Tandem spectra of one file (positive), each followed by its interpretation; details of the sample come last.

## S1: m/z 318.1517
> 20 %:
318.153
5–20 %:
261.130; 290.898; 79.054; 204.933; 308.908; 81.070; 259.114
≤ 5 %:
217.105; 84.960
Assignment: Ion formula probably C18H24NO2S+. This scan alone may not settle the call. RT = 1.9 min

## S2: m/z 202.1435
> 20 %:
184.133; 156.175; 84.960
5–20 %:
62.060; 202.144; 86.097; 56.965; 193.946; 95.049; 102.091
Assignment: Ion formula probably C10H20NO3+. RT = 1.9 min.
Peak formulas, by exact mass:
  202.144 = precursor
  184.133 = C10H18NO2+ loss of H2O
  102.091 = C5H12NO+ loss of C5H8O2
  95.049 = C6H7O+ loss of C4H13NO2
  86.097 = C5H12N+ loss of C5H8O3
  62.060 = C2H8NO+ loss of C8H12O2

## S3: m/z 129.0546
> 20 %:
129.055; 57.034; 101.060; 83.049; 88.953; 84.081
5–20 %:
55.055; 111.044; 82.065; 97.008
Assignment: Mass differences fit H2O to 111.044, CO to 101.060, CH2O2 to 83.049, C2H2O3 to 55.055. By mass alone: 111.044 C6H7O2+, 101.060 C5H9O2+, 83.049 C5H7O+, 57.034 C3H5O+, 55.055 C4H7+. Formula: undetermined. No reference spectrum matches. RT = 2.0 min

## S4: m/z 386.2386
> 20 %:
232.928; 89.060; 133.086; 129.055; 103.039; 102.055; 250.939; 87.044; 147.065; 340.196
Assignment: Ion formula C16H36NO9+; adduct and structure open. This scan alone may not settle the call. RT = 2.0 min.
Peak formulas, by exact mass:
  340.196 = C14H30NO8+ loss of C2H6O
  147.065 = C6H11O4+
  129.055 = C6H9O3+
  103.039 = C4H7O3+
  89.060 = C4H9O2+
  87.044 = C4H7O2+

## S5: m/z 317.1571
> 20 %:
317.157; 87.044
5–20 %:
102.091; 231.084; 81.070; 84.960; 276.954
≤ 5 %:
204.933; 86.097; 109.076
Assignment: By mass alone: 109.076 C6H9N2+, 102.091 C5H12NO+, 87.044 C4H7O2+, 86.097 C5H12N+, 81.070 C6H9+. Formula: undetermined. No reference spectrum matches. RT = 2.0 min

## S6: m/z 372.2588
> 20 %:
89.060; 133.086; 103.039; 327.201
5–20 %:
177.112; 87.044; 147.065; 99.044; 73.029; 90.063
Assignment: Likely formula C16H34O8 ([M+NH4]+, ion C16H38NO8+). RT = 2.0 min.
Peak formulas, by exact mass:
  327.201 = C14H31O8+ loss of C2H7N
  147.065 = C6H11O4+
  103.039 = C4H7O3+
  99.044 = C5H7O2+
  89.060 = C4H9O2+
  87.044 = C4H7O2+
  73.029 = C3H5O2+
Candidates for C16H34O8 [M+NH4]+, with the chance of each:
  CCOCCOCCOCCOCCOCCOCCOCCO: 13%
  something else: 87%

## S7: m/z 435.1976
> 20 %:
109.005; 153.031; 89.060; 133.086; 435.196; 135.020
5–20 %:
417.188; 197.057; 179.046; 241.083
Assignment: Mass differences fit H2O to 417.188. Formula candidates: C16H36O11P+ (87% of fragment height); C21H32NaO8+ (87% of fragment height). The first would be C16H35O11P as [M+H]+. If C16H36O11P+: peaks explained: 417.188 C16H34O10P+, 241.083 C8H18O6P+, 197.057 C6H14O5P+, 179.046 C6H12O4P+, 153.031 C4H10O4P+, 135.020 C4H8O3P+, 109.005 C2H6O3P+, 89.060 C4H9O2+. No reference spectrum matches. RT = 2.0 min

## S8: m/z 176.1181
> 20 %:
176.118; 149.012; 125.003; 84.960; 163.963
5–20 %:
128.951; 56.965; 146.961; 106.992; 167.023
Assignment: Ion formula C10H14N3+; adduct and structure open. This scan alone may not settle the call. Much of the strong signal is not assigned to this ion. RT = 2.0 min

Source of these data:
Species: Homo sapiens
Acquired on: Q Exactive
Study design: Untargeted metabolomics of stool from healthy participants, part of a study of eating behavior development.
Run details: clinical group: healthy; extract: ethanol-water (9:1); method: C18 RP-UHPLC, Q Exactive, positive mode; material: stool
Title: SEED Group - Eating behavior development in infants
